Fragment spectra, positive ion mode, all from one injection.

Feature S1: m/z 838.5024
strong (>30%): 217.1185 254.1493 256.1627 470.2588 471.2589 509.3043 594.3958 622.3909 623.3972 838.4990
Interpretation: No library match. No formula scored well. Retention 243 s.

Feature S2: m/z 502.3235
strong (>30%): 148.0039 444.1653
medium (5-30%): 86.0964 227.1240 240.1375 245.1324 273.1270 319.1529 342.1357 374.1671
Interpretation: Tentative composition C23H44N5O7+. The call may need more than this one scan. Retention 243 s.

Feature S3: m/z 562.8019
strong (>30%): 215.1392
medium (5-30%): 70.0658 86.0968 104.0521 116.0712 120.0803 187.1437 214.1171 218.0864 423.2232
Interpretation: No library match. No formula scored well. Small ions: 120.0803 C8H10N+, 86.0968 C5H12N+. Possible markers: 120.0803 (phenylalanine immonium). Retention 247 s.

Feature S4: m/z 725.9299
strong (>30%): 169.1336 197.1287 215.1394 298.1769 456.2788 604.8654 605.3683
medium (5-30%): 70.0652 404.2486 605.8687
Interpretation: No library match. No formula scored well. Small ions: 169.1336 C9H17N2O+, 70.0652 C4H8N+. Possible markers: 70.0652 (proline immonium). Retention 249 s.

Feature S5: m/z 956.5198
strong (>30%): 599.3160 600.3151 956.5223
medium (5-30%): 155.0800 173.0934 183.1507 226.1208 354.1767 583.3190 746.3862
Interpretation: Tentative composition C48H78NO18+. Another ion of the same compound would help confirm this. Estimated probability 0.53. Retention 251 s.
Peaks:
  354.1767: C14H28NO9+
  600.3151: C33H46NO9+
  746.3862: C40H58O13+•
  956.5223: C48H78NO18+ precursor

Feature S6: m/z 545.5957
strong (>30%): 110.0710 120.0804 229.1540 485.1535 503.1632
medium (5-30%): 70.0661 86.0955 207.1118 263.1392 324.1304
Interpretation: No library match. No formula scored well. Small ions: 120.0804 C8H10N+, 110.0710 C5H8N3+. Possible markers: 120.0804 (phenylalanine immonium), 110.0710 (histidine immonium). Retention 252 s.

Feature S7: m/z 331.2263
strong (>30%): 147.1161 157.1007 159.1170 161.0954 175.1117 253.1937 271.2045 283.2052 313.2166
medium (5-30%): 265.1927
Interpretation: Ion formula C21H31O3+; adduct and structure open. Estimated probability 1.00. Retention 252 s.
Candidates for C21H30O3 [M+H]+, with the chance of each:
  0.11 CC(=O)OC1CCC2(C)C(CCC3C4=CCC(=O)C4(C)CCC32)C1
  0.07 CC(=O)OC1CCC2(C)C(CCC3C4=CC(=O)CC4(C)CCC32)C1
  0.05 CC(=O)OC1CCC2(C)C(CCC3C4CCC(=O)C(C)=C4CC32)C1
  0.04 CC(=O)OC1CCC2(C)C3=CC(=O)C4(C)CCCC4C3CCC2C1
  0.73 something else
Peaks:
  147.1161: C11H15+
  157.1007: C12H13+
  159.1170: C12H15+
  161.0954: C11H13O+
  175.1117: C12H15O+
  271.2045: C19H27O+
  283.2052: C20H27O+
  313.2166: C21H29O2+

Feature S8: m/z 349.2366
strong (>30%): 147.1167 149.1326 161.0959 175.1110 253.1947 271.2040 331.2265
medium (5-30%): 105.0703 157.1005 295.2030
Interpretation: Ion C21H33O4+, likely [M+H]+ of C21H32O4; structure open. Class: Steroids and steroid derivatives. Estimated probability 0.81. Retention 253 s.
Candidates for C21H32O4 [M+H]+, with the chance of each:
  0.44 CC(=O)C1(O)CCC2C3CCC4CC(O)CCC4(C)C3C(=O)CC21C
  0.30 Alfadolone, CC12CC(=O)C3C(CCC4CC(O)CCC43C)C1CCC2C(=O)CO
  0.06 CC(=O)C1(O)CCC2C3CC(=O)C4CC(O)CCC4(C)C3CCC21C
  0.20 something else
Peaks:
  105.0703: C8H9+
  147.1167: C11H15+
  149.1326: C11H17+
  157.1005: C12H13+
  161.0959: C11H13O+
  175.1110: C12H15O+
  253.1947: C19H25+
  331.2265: C21H31O3+

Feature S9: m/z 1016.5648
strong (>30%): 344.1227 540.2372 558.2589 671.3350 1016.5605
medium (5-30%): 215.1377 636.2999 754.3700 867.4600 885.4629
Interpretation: Tentative composition C44H78N11O16+. Estimated probability 0.65. Retention 254 s.

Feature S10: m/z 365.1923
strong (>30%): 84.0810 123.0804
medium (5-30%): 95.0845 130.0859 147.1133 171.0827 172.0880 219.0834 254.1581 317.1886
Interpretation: Ion C16H33N2O3S2+, likely [M+H]+ of C16H32N2O3S2; structure open. Class: Carboxylic acids and derivatives. Estimated probability 0.76. Retention 256 s.
Candidates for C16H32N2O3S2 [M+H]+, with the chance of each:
  0.18 CSCCC(CCCCC(=O)NCCCCC(N)C(=O)O)SC (in silico)
  0.82 something else
Peaks:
  84.0810: C5H10N+
  95.0845: C7H11+
  123.0804: C8H11O+
  130.0859: C6H12NO2+
  147.1133: C6H15N2O2+
  171.0827: C9H15OS+
  317.1886: C15H29N2O3S+

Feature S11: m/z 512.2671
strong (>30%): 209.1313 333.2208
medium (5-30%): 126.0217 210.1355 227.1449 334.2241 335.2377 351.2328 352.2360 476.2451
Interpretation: Ion C26H42NO7S+, likely [M+H]+ of C26H41NO7S; structure open. Class: Steroids and steroid derivatives. Estimated probability 0.75. Retention 259 s.
Candidates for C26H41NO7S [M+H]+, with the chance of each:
  0.11 CC(CCC(=O)NCCS(=O)(=O)O)C1CCC2C3C(O)CC4=CC(=O)CCC4(C)C3CC(O)C12C (in silico)
  0.89 something else
Peaks:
  126.0217: C2H8NO3S+
  209.1313: C16H17+
  333.2208: C24H29O+
  335.2377: C24H31O+
  351.2328: C24H31O2+
  476.2451: C26H38NO5S+

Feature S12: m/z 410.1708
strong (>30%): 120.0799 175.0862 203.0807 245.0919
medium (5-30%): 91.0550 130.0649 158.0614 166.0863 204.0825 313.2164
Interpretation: Ion C22H24N3O5+, likely [M+H]+ of C22H23N3O5; structure open. Class: Carboxylic acids and derivatives. Estimated probability 0.80. Retention 263 s.
Candidates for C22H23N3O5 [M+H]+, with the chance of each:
  0.17 O=C(CC1NC(=O)C(Cc2ccccc2)NC1=O)NC(Cc1ccccc1)C(=O)O (in silico)
  0.83 something else
Peaks:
  91.0550: C7H7+
  120.0799: C8H10N+
  130.0649: C9H8N+
  166.0863: C9H12NO2+
  175.0862: C10H11N2O+
  203.0807: C11H11N2O2+
  245.0919: C13H13N2O3+

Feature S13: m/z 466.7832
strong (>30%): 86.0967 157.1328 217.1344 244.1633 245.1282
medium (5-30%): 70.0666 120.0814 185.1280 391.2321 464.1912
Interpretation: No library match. No formula scored well. Small ions: 86.0967 C5H12N+. Possible markers: 86.0967 (leucine or isoleucine immonium). Retention 263 s.

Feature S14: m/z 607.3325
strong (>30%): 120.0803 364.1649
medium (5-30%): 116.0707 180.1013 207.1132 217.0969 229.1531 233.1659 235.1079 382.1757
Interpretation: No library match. No formula scored well. Small ions: 120.0803 C8H10N+, 116.0707 C5H10NO2+. Possible markers: 120.0803 (phenylalanine immonium). Retention 267 s.

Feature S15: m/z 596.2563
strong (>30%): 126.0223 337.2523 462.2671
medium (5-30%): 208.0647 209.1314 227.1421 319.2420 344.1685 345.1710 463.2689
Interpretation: Ion formula C26H46NO10S2+; adduct and structure open. Class: Steroids and steroid derivatives. Estimated probability 0.97. Retention 268 s.
Peaks:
  126.0223: C2H8NO3S+
  209.1314: C16H17+
  227.1421: C16H19O+
  319.2420: C24H31+
  337.2523: C24H33O+

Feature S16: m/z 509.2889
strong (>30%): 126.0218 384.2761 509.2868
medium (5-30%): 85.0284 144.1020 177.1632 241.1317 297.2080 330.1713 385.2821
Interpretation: Ion C23H45N2O8S+, likely [M+H]+ of C23H44N2O8S; structure open. Retention 269 s.

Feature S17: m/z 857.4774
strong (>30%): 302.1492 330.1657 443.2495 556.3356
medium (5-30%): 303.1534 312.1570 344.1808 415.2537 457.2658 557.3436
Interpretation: Tentative composition C42H65N8O11+. Estimated probability 0.65. Retention 272 s.
Peaks:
  302.1492: C16H20N3O3+
  312.1570: C15H18N7O+
  344.1808: C15H26N3O6+

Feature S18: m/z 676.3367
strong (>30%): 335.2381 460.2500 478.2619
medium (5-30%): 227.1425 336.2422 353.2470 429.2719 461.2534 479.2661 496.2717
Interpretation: Ion C32H54NO12S+, likely [M+H]+ of C32H53NO12S; structure open. Class: Steroids and steroid derivatives. Estimated probability 0.82. Retention 273 s.
Peaks:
  227.1425: C16H19O+
  353.2470: C24H33O2+
  429.2719: C22H39NO7+•
  478.2619: C26H40NO5S+
  496.2717: C26H42NO6S+

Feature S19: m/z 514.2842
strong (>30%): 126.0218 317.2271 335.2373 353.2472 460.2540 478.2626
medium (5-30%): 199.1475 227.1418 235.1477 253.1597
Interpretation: [M+H]+ of C26H43NO7S; best candidate, uncertain: 7-oxo-taurodeoxycholate, CC(CCC(=O)NCCS(=O)(=O)O)C1CCC2C3C(=O)CC4CC(O)CCC4(C)C3CC(O)C12C. Class: Steroids and steroid derivatives. Estimated probability 0.67. Retention 276 s.
Candidates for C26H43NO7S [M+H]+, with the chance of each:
  0.67 7-oxo-taurodeoxycholate, CC(CCC(=O)NCCS(=O)(=O)O)C1CCC2C3C(=O)CC4CC(O)CCC4(C)C3CC(O)C12C
  0.33 something else
Peaks:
  126.0218: C2H8NO3S+
  199.1475: C15H19+
  227.1418: C16H19O+
  235.1477: C18H19+
  317.2271: C24H29+
  335.2373: C24H31O+
  353.2472: C24H33O2+
  478.2626: C26H40NO5S+

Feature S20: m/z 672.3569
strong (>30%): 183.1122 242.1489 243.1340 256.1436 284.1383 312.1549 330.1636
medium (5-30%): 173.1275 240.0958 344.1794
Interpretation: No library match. No formula scored well. Retention 277 s.

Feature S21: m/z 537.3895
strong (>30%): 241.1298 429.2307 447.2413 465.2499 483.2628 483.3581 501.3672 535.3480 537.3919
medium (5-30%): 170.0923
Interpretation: Tentative composition C30H53N2O6+. Retention 280 s.

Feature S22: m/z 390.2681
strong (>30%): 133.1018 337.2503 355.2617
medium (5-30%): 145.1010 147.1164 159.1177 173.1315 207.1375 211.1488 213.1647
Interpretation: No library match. No formula scored well. Small ions: 147.1164 C11H15+, 145.1010 C11H13+. Retention 281 s.

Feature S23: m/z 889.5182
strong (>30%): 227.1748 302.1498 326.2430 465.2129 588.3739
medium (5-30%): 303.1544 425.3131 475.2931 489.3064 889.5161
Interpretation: Tentatively CC(C)CC(N)C(=O)NC(CC(C)C)C(=O)NC(C(=O)NC(C(=O)NC(Cc1ccc(O)cc1)C(=O)N1CCCC1C(=O)NC(Cc1c[nH]c2ccccc12)C(=O)O)C(C)C)C(C)C or a related isomer (C47H68N8O9, [M+H]+). Class: Polypeptides. Estimated probability 0.67. Retention 285 s.
Candidates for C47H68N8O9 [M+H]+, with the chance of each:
  0.67 CC(C)CC(N)C(=O)NC(CC(C)C)C(=O)NC(C(=O)NC(C(=O)NC(Cc1ccc(O)cc1)C(=O)N1CCCC1C(=O)NC(Cc1c[nH]c2ccccc12)C(=O)O)C(C)C)C(C)C
  0.33 something else
Peaks:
  227.1748: C12H23N2O2+
  302.1498: C16H20N3O3+
  326.2430: C17H32N3O3+
  588.3739: C31H50N5O6+
  889.5161: C47H69N8O9+ precursor

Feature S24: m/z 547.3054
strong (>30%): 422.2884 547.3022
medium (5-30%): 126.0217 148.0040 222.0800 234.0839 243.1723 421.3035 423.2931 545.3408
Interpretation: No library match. No formula scored well. Retention 285 s.

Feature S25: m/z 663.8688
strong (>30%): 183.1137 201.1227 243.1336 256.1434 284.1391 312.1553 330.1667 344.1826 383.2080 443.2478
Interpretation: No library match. No formula scored well. Retention 288 s.

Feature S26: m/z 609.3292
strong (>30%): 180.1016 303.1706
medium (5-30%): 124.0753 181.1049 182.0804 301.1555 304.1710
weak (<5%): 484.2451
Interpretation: Ion C33H45N4O7+, likely [M+H]+ of C33H44N4O7; structure open. Class: Tetrapyrroles and derivatives. Estimated probability 0.86. Retention 292 s.
Candidates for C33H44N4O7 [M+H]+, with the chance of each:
  0.30 CCC1=C(C)C(Cc2[nH]c(Cc3[nH]c(CC4NC(=O)C(C)=C4CCO)c(C)c3CCC(=O)O)c(CCC(=O)O)c2C)NC1=O
  0.04 CC=C1C(=O)NC(Cc2[nH]c(Cc3[nH]c(=CC4NC(=O)C(C)C4CC)c(=CO)c3CCC(=O)O)c(CCC(=O)O)c2C)C1C
  0.04 CCC1C(=O)NC(Cc2[nH]c(Cc3[nH]c(C=C4NC(=O)C(C)C4CC)c(C)c3CCC(=O)O)c(CCC(=O)O)c2C)C1=CO
  0.62 something else
Peaks:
  124.0753: C7H10NO+
  180.1016: C10H14NO2+
  182.0804: C9H12NO3+
  301.1555: C17H21N2O3+
  303.1706: C17H23N2O3+

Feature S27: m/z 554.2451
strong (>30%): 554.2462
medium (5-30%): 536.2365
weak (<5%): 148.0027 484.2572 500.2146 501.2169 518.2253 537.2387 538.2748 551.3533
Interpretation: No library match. Ranked ion formulas (unconfirmed): C27H37N3NaO8+ (65% of fragment height). Retention 293 s.

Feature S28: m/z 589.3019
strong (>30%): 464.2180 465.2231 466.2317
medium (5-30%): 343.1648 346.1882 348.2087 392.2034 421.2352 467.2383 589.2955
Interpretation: Ion C33H41N4O6+, likely [M+H]+ of C33H40N4O6; structure open. Class: Tetrapyrroles and derivatives. Estimated probability 0.85. Retention 300 s.
Candidates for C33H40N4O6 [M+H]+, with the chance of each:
  0.13 CC=C1C(=CC2=NC(=Cc3[nH]c(CC4NC(=O)C(CC)=C4C)c(C)c3CCC(=O)O)C(CCC(=O)O)=C2C)NC(=O)C1C (in silico)
  0.87 something else
Peaks:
  343.1648: C19H23N2O4+
  346.1882: C19H26N2O4+•
  348.2087: C24H28O2+•
  392.2034: C19H28N4O5+•
  464.2180: C26H30N3O5+
  466.2317: C26H32N3O5+
  589.2955: C33H41N4O6+ precursor

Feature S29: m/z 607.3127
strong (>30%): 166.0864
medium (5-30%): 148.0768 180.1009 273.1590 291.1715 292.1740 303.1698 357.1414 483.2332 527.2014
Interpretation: Ion C33H43N4O7+, likely [M+H]+ of C33H42N4O7; structure open. Class: Tetrapyrroles and derivatives. Estimated probability 0.70. Retention 308 s.
Peaks:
  166.0864: C9H12NO2+
  180.1009: C10H14NO2+
  273.1590: C16H21N2O2+
  291.1715: C19H21N3+•
  303.1698: C17H23N2O3+
  357.1414: C14H21N4O7+

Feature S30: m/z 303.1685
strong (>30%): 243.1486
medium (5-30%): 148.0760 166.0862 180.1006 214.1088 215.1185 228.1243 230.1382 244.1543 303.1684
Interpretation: Tentatively CCC1=C(C)C(=O)NC1=Cc1[nH]c(C)c(CCC(=O)O)c1C or a related isomer (C17H22N2O3, [M+H]+). Class: Tetrapyrroles and derivatives. Estimated probability 0.51. Retention 312 s.
Candidates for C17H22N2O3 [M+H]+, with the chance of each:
  0.20 CCC1=C(C)C(=O)NC1=Cc1[nH]c(C)c(CCC(=O)O)c1C
  0.04 CCC1=C(CC)C(=Cc2[nH]cc(CCC(=O)O)c2C)NC1=O
  0.03 CCC1=C(C)C(=O)NC1=Cc1cc(C)c(CCCC(=O)O)[nH]1
  0.73 something else
Peaks:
  148.0760: C9H10NO+
  166.0862: C9H12NO2+
  215.1185: C13H15N2O+
  243.1486: C15H19N2O+
  303.1684: C17H23N2O3+ precursor

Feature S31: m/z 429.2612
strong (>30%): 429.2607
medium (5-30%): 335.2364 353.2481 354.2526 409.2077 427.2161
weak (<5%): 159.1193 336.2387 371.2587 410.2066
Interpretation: Ion formula C24H38NaO5+; adduct and structure open. Class: Steroids and steroid derivatives. Estimated probability 1.00. Retention 317 s.
Peaks:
  335.2364: C24H31O+
  353.2481: C24H33O2+
  371.2587: C24H35O3+
  429.2607: C24H38NaO5+ precursor

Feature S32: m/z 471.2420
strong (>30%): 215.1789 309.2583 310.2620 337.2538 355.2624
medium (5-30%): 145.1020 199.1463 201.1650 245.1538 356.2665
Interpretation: Ion C24H39O7S+, likely [M+H]+ of C24H38O7S; structure open. Retention 320 s.

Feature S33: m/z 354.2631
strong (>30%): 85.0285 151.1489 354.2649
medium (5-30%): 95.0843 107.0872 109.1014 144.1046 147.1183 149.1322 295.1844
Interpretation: Ion formula C20H36NO4+; adduct and structure open. Class: Fatty Acyls. This scan alone may not settle the call. Estimated probability 0.96. Retention 323 s.
Peaks:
  85.0285: C4H5O2+
  109.1014: C8H13+
  149.1322: C11H17+
  151.1489: C11H19+
  354.2649: C20H36NO4+ precursor

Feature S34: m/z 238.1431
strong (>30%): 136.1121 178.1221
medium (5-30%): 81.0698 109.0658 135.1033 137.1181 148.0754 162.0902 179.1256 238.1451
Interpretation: Ion C13H20NO3+, likely [M+H]+ of C13H19NO3; structure open. Estimated probability 0.85. Retention 325 s.
Peaks:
  81.0698: C6H9+
  136.1121: C9H14N+
  148.0754: C9H10NO+
  162.0902: C10H12NO+
  178.1221: C11H16NO+
  238.1451: C13H20NO3+ precursor

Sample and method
Species: Acinonyx jubatus
Acquired on: maXis
Study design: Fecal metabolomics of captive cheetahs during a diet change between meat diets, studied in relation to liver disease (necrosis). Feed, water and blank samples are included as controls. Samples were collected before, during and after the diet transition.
Material: feces
Method: C18 positive ESI maXis
Time: DAY 1
Treatment: diet change to new meat diet
Health: healthy
Data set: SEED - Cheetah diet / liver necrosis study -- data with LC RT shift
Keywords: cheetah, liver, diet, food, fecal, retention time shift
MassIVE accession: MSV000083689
